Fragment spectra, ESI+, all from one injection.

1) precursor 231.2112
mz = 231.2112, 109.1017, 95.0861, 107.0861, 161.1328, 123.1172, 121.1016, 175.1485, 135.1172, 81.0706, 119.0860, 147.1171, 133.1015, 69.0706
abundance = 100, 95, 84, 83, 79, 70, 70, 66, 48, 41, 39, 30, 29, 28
Low-mass fragments fit 161.1328 C12H17+, 147.1171 C11H15+, 123.1172 C9H15+, 119.0860 C9H11+, 109.1017 C8H13+, 107.0861 C8H11+, 95.0861 C7H11+, 81.0706 C6H9+. Retention 7.8 min.

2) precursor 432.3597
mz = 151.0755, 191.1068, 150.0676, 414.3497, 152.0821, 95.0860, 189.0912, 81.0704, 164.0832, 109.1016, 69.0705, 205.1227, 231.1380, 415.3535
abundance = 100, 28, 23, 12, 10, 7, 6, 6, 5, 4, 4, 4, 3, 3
Low-mass fragments fit 152.0821 C7H10N3O+, 95.0860 C7H11+, 81.0704 C6H9+. Retention 7.9 min.

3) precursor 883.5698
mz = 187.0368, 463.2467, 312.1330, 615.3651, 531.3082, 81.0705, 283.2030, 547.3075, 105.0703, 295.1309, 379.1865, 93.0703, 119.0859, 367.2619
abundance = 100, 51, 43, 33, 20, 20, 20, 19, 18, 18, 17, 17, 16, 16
Low-mass fragments fit 119.0859 C9H11+, 105.0703 C8H9+, 93.0703 C7H9+, 81.0705 C6H9+. Retention 7.9 min.

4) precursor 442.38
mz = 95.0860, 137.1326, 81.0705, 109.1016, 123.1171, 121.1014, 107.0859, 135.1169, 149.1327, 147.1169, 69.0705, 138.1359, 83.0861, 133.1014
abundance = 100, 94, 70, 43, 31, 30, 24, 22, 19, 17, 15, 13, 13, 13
Low-mass fragments fit 149.1327 C11H17+, 147.1169 C11H15+, 137.1326 C10H17+, 123.1171 C9H15+, 109.1016 C8H13+, 107.0859 C8H11+, 95.0860 C7H11+, 83.0861 C6H11+, 81.0705 C6H9+, 69.0705 C5H9+. Retention 7.9 min.

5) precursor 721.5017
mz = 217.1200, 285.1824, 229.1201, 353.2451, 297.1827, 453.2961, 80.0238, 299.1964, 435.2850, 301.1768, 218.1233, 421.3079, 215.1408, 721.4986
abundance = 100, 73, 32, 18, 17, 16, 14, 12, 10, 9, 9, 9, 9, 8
Unknown. Retention 7.8 min.

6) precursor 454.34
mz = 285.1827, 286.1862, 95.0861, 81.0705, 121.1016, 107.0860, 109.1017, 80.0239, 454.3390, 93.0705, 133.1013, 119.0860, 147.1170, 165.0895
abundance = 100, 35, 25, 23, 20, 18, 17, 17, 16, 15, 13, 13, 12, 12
Tentative composition C30H45O3+. The selected precursor is its M+1 isotope peak. Retention 7.8 min.

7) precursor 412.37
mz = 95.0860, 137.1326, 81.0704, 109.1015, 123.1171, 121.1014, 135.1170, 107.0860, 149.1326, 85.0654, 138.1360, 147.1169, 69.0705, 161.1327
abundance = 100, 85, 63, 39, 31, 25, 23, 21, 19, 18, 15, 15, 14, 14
Low-mass fragments fit 161.1327 C12H17+, 149.1326 C11H17+, 147.1169 C11H15+, 137.1326 C10H17+, 123.1171 C9H15+, 109.1015 C8H13+, 107.0860 C8H11+, 95.0860 C7H11+, 85.0654 C5H9O+, 81.0704 C6H9+, 69.0705 C5H9+. Retention 7.8 min.

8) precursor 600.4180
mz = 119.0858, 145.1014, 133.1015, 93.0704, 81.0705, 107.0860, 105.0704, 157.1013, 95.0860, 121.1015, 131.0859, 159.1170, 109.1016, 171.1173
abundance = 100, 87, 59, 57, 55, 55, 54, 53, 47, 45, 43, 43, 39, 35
Low-mass fragments fit 171.1173 C13H15+, 159.1170 C12H15+, 157.1013 C12H13+, 145.1014 C11H13+, 131.0859 C10H11+, 119.0858 C9H11+, 109.1016 C8H13+, 107.0860 C8H11+, 105.0704 C8H9+, 95.0860 C7H11+, 93.0704 C7H9+, 81.0705 C6H9+. Retention 7.9 min.

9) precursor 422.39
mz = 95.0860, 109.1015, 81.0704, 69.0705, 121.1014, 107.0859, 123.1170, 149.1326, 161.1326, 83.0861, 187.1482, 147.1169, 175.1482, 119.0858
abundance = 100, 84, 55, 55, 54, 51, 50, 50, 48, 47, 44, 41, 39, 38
Low-mass fragments fit 161.1326 C12H17+, 149.1326 C11H17+, 147.1169 C11H15+, 123.1170 C9H15+, 119.0858 C9H11+, 109.1015 C8H13+, 107.0859 C8H11+, 95.0860 C7H11+, 83.0861 C6H11+, 81.0704 C6H9+, 69.0705 C5H9+. Retention 7.8 min.

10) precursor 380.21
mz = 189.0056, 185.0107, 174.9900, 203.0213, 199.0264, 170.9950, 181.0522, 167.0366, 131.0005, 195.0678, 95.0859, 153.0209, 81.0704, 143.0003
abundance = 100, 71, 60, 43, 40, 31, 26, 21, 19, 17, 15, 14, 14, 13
Likely metal adduct ion. Retention 7.8 min.

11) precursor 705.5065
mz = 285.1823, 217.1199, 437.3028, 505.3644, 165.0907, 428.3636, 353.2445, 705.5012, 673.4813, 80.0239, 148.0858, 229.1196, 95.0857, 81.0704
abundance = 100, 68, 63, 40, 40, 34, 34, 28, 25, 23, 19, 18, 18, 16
Low-mass fragments fit 95.0857 C7H11+, 81.0704 C6H9+. Retention 7.8 min.

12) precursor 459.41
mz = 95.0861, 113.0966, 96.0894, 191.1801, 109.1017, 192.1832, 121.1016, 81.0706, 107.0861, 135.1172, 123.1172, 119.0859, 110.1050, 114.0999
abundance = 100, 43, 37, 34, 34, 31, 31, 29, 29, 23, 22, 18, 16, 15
Tentative composition C31H53O2+. The selected precursor is its M+2 isotope peak. Retention 7.8 min.

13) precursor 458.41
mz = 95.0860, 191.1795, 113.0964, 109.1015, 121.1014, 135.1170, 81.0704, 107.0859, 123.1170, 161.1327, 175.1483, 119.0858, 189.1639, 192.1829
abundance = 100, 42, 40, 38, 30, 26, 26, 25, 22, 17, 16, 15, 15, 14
Low-mass fragments fit 161.1327 C12H17+, 123.1170 C9H15+, 119.0858 C9H11+, 113.0964 C7H13O+, 109.1015 C8H13+, 107.0859 C8H11+, 95.0860 C7H11+, 81.0704 C6H9+. Retention 7.8 min.

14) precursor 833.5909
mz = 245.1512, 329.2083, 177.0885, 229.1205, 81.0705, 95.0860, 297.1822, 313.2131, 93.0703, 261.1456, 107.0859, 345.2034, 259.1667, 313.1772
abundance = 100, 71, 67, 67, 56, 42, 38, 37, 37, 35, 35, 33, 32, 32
Low-mass fragments fit 107.0859 C8H11+, 95.0860 C7H11+, 93.0703 C7H9+, 81.0705 C6H9+. Retention 7.9 min.

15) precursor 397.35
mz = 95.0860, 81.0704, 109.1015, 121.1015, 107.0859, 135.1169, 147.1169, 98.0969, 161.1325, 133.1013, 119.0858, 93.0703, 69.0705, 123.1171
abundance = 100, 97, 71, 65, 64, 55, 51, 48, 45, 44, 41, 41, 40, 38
Low-mass fragments fit 161.1325 C12H17+, 147.1169 C11H15+, 123.1171 C9H15+, 119.0858 C9H11+, 109.1015 C8H13+, 107.0859 C8H11+, 98.0969 C6H12N+, 95.0860 C7H11+, 93.0703 C7H9+, 81.0704 C6H9+, 69.0705 C5H9+. Retention 7.8 min.

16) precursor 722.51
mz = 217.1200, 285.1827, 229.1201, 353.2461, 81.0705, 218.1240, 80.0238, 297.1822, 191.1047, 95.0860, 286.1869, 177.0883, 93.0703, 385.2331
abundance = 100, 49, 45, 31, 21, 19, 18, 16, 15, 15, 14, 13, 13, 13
Low-mass fragments fit 95.0860 C7H11+, 93.0703 C7H9+, 81.0705 C6H9+. Retention 7.8 min.

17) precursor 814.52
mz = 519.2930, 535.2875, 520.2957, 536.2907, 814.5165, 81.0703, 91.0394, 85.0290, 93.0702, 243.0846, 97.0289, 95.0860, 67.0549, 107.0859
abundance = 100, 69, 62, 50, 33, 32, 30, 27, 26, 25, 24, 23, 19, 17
Low-mass fragments fit 107.0859 C8H11+, 97.0289 C5H5O2+, 95.0860 C7H11+, 93.0702 C7H9+, 91.0394 C3H7O3+, 85.0290 C4H5O2+, 81.0703 C6H9+. Retention 7.9 min.

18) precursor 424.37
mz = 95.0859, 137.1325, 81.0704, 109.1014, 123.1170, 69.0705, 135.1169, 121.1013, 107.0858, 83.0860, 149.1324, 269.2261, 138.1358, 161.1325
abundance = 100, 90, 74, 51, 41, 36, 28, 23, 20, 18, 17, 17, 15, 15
Low-mass fragments fit 161.1325 C12H17+, 149.1324 C11H17+, 137.1325 C10H17+, 123.1170 C9H15+, 109.1014 C8H13+, 107.0858 C8H11+, 95.0859 C7H11+, 83.0860 C6H11+, 81.0704 C6H9+, 69.0705 C5H9+. Retention 7.9 min.

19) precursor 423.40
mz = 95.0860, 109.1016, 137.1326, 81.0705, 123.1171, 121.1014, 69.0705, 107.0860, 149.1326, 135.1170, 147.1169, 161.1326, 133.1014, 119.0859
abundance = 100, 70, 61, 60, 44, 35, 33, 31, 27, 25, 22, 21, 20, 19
Low-mass fragments fit 161.1326 C12H17+, 149.1326 C11H17+, 147.1169 C11H15+, 137.1326 C10H17+, 123.1171 C9H15+, 119.0859 C9H11+, 109.1016 C8H13+, 107.0860 C8H11+, 95.0860 C7H11+, 81.0705 C6H9+, 69.0705 C5H9+. Retention 7.9 min.

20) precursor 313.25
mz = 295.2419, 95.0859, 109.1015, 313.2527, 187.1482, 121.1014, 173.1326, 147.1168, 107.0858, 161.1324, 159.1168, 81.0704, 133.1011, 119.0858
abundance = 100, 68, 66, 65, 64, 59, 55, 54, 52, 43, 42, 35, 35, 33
Low-mass fragments fit 161.1324 C12H17+, 147.1168 C11H15+, 119.0858 C9H11+, 109.1015 C8H13+, 107.0858 C8H11+, 95.0859 C7H11+, 81.0704 C6H9+. Retention 7.8 min.

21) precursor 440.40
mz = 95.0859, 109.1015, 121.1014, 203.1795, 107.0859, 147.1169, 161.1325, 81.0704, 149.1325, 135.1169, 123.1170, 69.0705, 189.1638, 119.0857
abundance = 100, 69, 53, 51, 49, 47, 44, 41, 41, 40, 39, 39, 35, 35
Low-mass fragments fit 161.1325 C12H17+, 149.1325 C11H17+, 147.1169 C11H15+, 123.1170 C9H15+, 119.0857 C9H11+, 109.1015 C8H13+, 107.0859 C8H11+, 95.0859 C7H11+, 81.0704 C6H9+, 69.0705 C5H9+. Retention 7.8 min.

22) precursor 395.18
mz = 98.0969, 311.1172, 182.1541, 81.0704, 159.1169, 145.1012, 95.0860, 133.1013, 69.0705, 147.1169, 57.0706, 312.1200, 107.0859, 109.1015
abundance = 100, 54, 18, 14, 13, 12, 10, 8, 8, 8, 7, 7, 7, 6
Low-mass fragments fit 159.1169 C12H15+, 147.1169 C11H15+, 145.1012 C11H13+, 109.1015 C8H13+, 107.0859 C8H11+, 98.0969 C6H12N+, 95.0860 C7H11+, 81.0704 C6H9+, 69.0705 C5H9+. Retention 8.0 min.

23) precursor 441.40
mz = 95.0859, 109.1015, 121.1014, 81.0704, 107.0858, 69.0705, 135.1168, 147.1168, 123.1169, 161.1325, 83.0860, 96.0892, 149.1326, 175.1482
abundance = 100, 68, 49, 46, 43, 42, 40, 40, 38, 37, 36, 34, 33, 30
Low-mass fragments fit 161.1325 C12H17+, 149.1326 C11H17+, 147.1168 C11H15+, 123.1169 C9H15+, 109.1015 C8H13+, 107.0858 C8H11+, 95.0859 C7H11+, 83.0860 C6H11+, 81.0704 C6H9+, 69.0705 C5H9+. Retention 7.8 min.

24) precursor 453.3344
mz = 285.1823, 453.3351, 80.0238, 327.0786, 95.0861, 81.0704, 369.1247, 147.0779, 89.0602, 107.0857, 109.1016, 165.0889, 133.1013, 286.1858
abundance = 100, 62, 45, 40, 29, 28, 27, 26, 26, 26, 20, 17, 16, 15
Low-mass fragments fit 109.1016 C8H13+, 107.0857 C8H11+, 95.0861 C7H11+, 89.0602 C4H9O2+, 81.0704 C6H9+. Retention 7.9 min.

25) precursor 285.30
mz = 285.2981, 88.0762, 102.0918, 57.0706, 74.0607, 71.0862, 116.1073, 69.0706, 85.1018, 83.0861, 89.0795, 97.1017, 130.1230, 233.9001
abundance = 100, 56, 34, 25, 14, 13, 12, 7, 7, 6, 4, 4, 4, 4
Low-mass fragments fit 85.1018 C6H13+, 83.0861 C6H11+, 74.0607 C3H8NO+, 71.0862 C5H11+. Retention 7.8 min.

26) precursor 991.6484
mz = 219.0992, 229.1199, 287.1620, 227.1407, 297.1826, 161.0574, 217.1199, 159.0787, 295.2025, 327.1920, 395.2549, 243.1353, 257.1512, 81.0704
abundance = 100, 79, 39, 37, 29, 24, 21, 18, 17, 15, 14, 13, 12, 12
Low-mass fragments fit 81.0704 C6H9+. Retention 7.9 min.

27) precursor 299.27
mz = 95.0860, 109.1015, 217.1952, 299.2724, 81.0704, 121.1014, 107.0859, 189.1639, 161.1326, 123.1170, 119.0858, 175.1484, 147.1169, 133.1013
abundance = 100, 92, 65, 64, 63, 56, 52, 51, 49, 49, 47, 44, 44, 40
Low-mass fragments fit 123.1170 C9H15+, 109.1015 C8H13+, 107.0859 C8H11+, 95.0860 C7H11+, 81.0704 C6H9+. Retention 7.8 min.

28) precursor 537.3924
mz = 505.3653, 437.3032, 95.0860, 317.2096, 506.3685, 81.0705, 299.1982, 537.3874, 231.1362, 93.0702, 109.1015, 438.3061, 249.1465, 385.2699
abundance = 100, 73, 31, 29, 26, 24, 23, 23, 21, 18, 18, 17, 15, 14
Low-mass fragments fit 109.1015 C8H13+, 95.0860 C7H11+, 93.0702 C7H9+, 81.0705 C6H9+. Retention 7.9 min.

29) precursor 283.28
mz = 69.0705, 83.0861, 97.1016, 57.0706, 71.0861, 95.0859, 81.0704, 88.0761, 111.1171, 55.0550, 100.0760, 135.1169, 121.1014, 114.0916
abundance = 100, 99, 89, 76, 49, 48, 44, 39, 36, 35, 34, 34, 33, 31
Low-mass fragments fit 83.0861 C6H11+, 81.0704 C6H9+, 71.0861 C5H11+, 69.0705 C5H9+. Retention 7.9 min.

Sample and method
Sample origin: Euphorbiaceae
Instrument: Q-Exactive Plus
Preparation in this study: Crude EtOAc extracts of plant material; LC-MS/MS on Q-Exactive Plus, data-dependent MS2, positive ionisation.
Extract: ethyl acetate
Method: Q-Exactive Plus, ddMS2, positive mode
Setting: New Caledonia
Material: plant crude extract
Dataset: New Caledonian Euphorbiaceae part2
